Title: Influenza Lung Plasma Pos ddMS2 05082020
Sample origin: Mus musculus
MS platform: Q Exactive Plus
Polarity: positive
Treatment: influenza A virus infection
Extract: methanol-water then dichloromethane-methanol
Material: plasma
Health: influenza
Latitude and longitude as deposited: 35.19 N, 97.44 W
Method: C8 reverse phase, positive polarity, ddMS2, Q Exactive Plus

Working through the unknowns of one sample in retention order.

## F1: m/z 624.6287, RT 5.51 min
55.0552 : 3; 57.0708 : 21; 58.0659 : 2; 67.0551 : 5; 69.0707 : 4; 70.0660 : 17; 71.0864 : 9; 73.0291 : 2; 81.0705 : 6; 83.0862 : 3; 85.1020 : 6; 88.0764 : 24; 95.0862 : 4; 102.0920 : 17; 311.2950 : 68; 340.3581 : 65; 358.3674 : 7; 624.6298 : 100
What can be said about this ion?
The ion is C40H82NO3+. Likely class: Fatty Acyls.
Fragment ions: 55.0552 C4H7+; 57.0708 C4H9+; 67.0551 C5H7+; 69.0707 C5H9+; 70.0660 C4H8N+; 71.0864 C5H11+; 81.0705 C6H9+; 83.0862 C6H11+; 85.1020 C6H13+; 88.0764 C4H10NO+; 95.0862 C7H11+; 102.0920 C5H12NO+; 340.3581 C22H46NO+; 624.6298 C40H82NO3+ precursor
Structure candidates for C40H81NO3 [M+H]+, most likely first: 2-[2-hydroxyethyl(octadecyl)amino]ethyl octadecanoate, CCCCCCCCCCCCCCCCCCN(CCO)CCOC(=O)CCCCCCCCCCCCCCCCC, p=0.48; other, p=0.52

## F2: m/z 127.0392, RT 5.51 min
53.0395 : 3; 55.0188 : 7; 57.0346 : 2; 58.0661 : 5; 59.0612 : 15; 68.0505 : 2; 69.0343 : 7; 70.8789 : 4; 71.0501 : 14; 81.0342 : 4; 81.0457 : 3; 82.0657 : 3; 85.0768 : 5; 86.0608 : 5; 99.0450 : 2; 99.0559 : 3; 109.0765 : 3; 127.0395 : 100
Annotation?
Losses from the precursor: CO to 99.0450, CH2O2 to 81.0342, C2H2O3 to 53.0395. Small ions: 99.0450 C5H7O2+, 81.0457 C4H5N2+, 81.0342 C5H5O+, 71.0501 C4H7O+, 69.0343 C4H5O+, 55.0188 C3H3O+, 53.0395 C4H5+. No formula scored well. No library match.

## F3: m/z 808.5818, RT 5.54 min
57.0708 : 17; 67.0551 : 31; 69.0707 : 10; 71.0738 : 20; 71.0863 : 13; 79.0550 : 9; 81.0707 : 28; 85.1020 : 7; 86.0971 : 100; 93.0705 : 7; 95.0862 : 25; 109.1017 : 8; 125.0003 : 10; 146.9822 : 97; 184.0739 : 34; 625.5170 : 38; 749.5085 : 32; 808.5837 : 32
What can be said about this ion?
Ion formula probably C44H84NNaO8P+.
Fragment ions: 57.0708 C4H9+; 67.0551 C5H7+; 69.0707 C5H9+; 71.0863 C5H11+; 79.0550 C6H7+; 81.0707 C6H9+; 85.1020 C6H13+; 86.0971 C5H12N+; 93.0705 C7H9+; 95.0862 C7H11+; 109.1017 C8H13+; 146.9822 C2H5NaO4P+; 808.5837 C44H84NNaO8P+ precursor

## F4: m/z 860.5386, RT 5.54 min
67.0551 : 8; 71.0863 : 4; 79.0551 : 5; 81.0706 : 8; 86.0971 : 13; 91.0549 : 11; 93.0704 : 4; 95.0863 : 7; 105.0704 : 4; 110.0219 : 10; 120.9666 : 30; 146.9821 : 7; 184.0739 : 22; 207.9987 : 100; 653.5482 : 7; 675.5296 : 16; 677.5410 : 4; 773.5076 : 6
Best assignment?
Likely the lipid PS 40:5 (C46H80NO10P, [M+Na]+).
Fragment ions: 67.0551 C5H7+; 71.0863 C5H11+; 79.0551 C6H7+; 81.0706 C6H9+; 86.0971 C5H12N+; 91.0549 C7H7+; 93.0704 C7H9+; 95.0863 C7H11+; 105.0704 C8H9+; 110.0219 C3H5NNaO2+; 146.9821 C2H5NaO4P+; 207.9987 C3H8NNaO6P+

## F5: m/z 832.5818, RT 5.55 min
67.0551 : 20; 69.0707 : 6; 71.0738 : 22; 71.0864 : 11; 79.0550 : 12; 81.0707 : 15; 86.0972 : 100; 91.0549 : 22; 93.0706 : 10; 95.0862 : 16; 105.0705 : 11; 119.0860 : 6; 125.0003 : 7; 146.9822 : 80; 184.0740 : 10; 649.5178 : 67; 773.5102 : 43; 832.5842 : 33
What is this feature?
Likely formula C46H84NO8P ([M+Na]+, ion C46H84NNaO8P+). Likely class: Glycerophospholipids.
Fragment ions: 67.0551 C5H7+; 69.0707 C5H9+; 71.0864 C5H11+; 79.0550 C6H7+; 81.0707 C6H9+; 86.0972 C5H12N+; 91.0549 C7H7+; 93.0706 C7H9+; 95.0862 C7H11+; 105.0705 C8H9+; 119.0860 C9H11+; 146.9822 C2H5NaO4P+; 832.5842 C46H84NNaO8P+ precursor

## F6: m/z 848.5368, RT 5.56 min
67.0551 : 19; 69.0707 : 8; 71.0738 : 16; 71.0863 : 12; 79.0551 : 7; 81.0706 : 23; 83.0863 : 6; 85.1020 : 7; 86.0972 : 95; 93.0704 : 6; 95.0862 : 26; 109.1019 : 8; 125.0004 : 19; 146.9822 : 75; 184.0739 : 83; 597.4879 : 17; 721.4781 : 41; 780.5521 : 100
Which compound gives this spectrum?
Small ions: 109.1019 C8H13+, 95.0862 C7H11+, 93.0704 C7H9+, 86.0972 C5H12N+, 85.1020 C6H13+, 83.0863 C6H11+, 81.0706 C6H9+, 79.0551 C6H7+, 71.0863 C5H11+, 69.0707 C5H9+, 67.0551 C5H7+. No formula scored well. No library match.

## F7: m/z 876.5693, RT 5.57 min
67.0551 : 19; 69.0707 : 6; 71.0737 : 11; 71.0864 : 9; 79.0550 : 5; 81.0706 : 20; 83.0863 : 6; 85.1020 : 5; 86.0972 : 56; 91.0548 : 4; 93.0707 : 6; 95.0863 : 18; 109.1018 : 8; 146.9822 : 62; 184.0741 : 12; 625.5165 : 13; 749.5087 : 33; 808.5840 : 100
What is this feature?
Small ions: 109.1018 C8H13+, 95.0863 C7H11+, 93.0707 C7H9+, 86.0972 C5H12N+, 83.0863 C6H11+, 81.0706 C6H9+, 79.0550 C6H7+, 71.0864 C5H11+, 69.0707 C5H9+, 67.0551 C5H7+. No formula scored well. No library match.

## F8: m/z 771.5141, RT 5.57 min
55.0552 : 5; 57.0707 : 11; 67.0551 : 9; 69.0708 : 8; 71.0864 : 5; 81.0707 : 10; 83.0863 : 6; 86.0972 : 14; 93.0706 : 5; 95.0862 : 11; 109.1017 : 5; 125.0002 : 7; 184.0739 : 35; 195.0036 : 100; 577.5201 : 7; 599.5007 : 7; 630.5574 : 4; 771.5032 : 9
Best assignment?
Small ions: 95.0862 C7H11+, 86.0972 C5H12N+, 83.0863 C6H11+, 81.0707 C6H9+, 71.0864 C5H11+, 69.0708 C5H9+, 67.0551 C5H7+, 57.0707 C4H9+, 55.0552 C4H7+. No formula scored well. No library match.

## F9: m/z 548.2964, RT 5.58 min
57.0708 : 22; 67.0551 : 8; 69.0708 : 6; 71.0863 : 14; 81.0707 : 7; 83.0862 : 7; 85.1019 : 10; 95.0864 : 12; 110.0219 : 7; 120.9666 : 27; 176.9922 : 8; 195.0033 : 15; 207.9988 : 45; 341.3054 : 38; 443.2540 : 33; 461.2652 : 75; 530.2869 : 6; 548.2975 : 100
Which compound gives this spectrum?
Tentatively the lipid LPS 18:0 (C24H48NO9P, [M+Na]+).
Fragment ions: 57.0708 C4H9+; 67.0551 C5H7+; 69.0708 C5H9+; 71.0863 C5H11+; 81.0707 C6H9+; 83.0862 C6H11+; 85.1019 C6H13+; 95.0864 C7H11+; 110.0219 C3H5NNaO2+; 195.0033 C3H9NaO6P+; 207.9988 C3H8NNaO6P+; 461.2652 C21H43NaO7P+; 530.2869 C24H46NNaO8P+; 548.2975 C24H48NNaO9P+ precursor

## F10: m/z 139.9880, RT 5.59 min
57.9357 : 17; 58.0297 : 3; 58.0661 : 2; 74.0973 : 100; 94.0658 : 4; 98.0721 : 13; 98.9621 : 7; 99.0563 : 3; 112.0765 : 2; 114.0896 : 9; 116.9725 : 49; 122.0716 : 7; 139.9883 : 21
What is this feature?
Reads as inorganic or metal-containing ion. A better scan would help confirm this.

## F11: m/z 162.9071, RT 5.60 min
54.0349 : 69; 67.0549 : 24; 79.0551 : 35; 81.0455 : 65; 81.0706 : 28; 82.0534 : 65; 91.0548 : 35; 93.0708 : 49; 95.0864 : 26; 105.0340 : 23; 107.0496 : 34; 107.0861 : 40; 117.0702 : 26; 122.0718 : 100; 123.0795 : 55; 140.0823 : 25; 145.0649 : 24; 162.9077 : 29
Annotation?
No formula scored well. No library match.

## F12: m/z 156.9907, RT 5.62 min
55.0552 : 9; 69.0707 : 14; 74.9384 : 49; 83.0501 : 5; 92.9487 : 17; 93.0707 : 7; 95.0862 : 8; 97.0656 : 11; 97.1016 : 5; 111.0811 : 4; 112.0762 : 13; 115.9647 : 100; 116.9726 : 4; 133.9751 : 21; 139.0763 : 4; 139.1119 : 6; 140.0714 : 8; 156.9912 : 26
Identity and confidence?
Reads as inorganic or metal-containing ion.

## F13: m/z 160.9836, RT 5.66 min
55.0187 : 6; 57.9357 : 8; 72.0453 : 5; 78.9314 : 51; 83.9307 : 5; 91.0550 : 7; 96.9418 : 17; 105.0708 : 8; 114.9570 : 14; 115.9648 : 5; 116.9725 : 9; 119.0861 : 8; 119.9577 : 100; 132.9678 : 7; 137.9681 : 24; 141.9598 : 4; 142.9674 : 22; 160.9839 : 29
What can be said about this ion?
Reads as inorganic or metal-containing ion.

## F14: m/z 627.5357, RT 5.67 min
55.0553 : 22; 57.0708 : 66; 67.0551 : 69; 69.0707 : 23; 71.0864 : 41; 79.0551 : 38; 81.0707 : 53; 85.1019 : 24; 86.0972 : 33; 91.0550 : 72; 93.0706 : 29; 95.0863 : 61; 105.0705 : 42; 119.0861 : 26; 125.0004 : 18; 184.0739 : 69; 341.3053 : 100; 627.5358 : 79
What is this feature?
Small ions: 119.0861 C9H11+, 105.0705 C8H9+, 95.0863 C7H11+, 93.0706 C7H9+, 91.0550 C7H7+, 86.0972 C5H12N+, 85.1019 C6H13+, 81.0707 C6H9+, 79.0551 C6H7+, 71.0864 C5H11+, 69.0707 C5H9+, 67.0551 C5H7+, 57.0708 C4H9+, 55.0553 C4H7+. Possible markers: 91.0550 (benzyl or tropylium). No formula scored well. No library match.

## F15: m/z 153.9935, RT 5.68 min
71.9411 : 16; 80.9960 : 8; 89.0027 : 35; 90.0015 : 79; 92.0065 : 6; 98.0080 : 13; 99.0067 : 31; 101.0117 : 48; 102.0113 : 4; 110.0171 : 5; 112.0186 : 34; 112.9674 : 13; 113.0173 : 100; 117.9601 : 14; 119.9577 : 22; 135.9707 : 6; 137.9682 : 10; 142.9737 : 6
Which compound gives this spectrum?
Reads as inorganic or metal-containing ion. A better scan would help confirm this.

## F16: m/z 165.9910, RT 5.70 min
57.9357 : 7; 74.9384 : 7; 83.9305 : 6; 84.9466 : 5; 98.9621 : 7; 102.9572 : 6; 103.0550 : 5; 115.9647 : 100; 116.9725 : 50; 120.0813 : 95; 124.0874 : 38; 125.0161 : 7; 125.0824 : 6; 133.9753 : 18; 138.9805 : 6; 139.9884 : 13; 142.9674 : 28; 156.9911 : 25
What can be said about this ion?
Reads as inorganic or metal-containing ion. A better scan would help confirm this.

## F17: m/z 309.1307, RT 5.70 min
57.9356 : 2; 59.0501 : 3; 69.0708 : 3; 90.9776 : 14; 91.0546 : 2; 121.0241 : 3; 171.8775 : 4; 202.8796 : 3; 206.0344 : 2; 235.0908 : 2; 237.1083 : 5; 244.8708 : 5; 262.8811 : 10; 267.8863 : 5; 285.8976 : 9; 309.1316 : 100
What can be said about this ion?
Small ions: 91.0546 C7H7+, 69.0708 C5H9+, 59.0501 C3H7O+. Possible markers: 91.0546 (benzyl or tropylium). No formula scored well. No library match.

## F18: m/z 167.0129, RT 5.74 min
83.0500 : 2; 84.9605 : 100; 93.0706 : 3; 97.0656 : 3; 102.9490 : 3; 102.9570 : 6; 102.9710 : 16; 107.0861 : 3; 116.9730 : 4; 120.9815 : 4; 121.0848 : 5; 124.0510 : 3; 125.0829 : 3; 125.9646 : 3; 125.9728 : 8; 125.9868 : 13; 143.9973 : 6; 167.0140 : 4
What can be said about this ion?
Reads as inorganic or metal-containing ion.

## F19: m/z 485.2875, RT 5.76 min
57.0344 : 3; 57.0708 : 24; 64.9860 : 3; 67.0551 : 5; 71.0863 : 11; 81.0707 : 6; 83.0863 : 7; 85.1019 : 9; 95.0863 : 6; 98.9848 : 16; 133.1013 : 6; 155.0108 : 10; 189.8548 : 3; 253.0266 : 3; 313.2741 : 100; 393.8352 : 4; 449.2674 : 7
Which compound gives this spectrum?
The ion is C22H46O9P+.

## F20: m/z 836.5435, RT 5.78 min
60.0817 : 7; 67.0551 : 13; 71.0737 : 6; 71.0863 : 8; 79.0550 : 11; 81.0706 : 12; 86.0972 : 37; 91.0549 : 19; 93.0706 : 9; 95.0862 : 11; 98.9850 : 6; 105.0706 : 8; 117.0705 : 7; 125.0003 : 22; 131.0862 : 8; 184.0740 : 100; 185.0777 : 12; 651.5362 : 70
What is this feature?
Likely formula C46H78NO10P ([M+H]+, ion C46H79NO10P+). Likely class: Glycerophospholipids. A better scan would help confirm this.
Fragment ions: 60.0817 C3H10N+; 67.0551 C5H7+; 71.0863 C5H11+; 79.0550 C6H7+; 81.0706 C6H9+; 86.0972 C5H12N+; 91.0549 C7H7+; 93.0706 C7H9+; 95.0862 C7H11+; 98.9850 H4O4P+; 105.0706 C8H9+; 117.0705 C9H9+; 125.0003 C2H6O4P+; 131.0862 C10H11+; 184.0740 C5H15NO4P+

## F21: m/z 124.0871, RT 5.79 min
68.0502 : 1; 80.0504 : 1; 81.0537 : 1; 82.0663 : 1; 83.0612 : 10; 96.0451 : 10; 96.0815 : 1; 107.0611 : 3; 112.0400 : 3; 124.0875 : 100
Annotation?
The ion is C6H10N3+. A better scan would help confirm this.
Fragment ions: 68.0502 C4H6N+; 80.0504 C5H6N+; 82.0663 C5H8N+; 83.0612 C4H7N2+; 107.0611 C6H7N2+; 124.0875 C6H10N3+ precursor

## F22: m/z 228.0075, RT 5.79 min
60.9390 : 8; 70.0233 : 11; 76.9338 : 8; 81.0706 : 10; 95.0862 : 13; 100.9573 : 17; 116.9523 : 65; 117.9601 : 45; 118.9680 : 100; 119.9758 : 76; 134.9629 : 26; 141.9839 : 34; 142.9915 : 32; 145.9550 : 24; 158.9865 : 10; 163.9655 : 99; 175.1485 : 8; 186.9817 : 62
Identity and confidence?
Reads as inorganic or metal-containing ion.

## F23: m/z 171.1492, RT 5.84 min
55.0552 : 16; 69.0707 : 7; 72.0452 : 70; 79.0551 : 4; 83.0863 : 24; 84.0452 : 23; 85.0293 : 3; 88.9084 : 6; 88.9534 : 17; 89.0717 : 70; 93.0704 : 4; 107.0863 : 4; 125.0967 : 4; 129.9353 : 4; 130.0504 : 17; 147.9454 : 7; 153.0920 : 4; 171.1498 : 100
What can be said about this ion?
[M+H]+ of C9H18N2O; best candidate, uncertain: 3-Cyclohexyl-1,1-dimethylurea, CN(C)C(=O)NC1CCCCC1.
Fragment ions: 55.0552 C4H7+; 69.0707 C5H9+; 72.0452 C3H6NO+; 79.0551 C6H7+; 83.0863 C6H11+; 84.0452 C4H6NO+; 89.0717 C3H9N2O+; 93.0704 C7H9+; 107.0863 C8H11+; 125.0967 C8H13O+; 171.1498 C9H19N2O+ precursor
Structure candidates for C9H18N2O [M+H]+, most likely first: 3-Cyclohexyl-1,1-dimethylurea, CN(C)C(=O)NC1CCCCC1, p=0.54; other, p=0.46

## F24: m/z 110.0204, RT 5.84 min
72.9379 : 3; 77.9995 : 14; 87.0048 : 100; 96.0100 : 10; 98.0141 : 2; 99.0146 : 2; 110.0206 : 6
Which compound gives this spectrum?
Likely magnesium adduct ion: MgC2H4N3O+. A better scan would help confirm this.

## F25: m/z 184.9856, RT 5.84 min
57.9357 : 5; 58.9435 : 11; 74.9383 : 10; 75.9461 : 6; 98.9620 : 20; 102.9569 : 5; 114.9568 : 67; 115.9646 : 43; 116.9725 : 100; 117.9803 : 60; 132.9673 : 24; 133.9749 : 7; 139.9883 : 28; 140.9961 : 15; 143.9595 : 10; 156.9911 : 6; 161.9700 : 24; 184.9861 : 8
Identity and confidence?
Reads as inorganic or metal-containing ion.
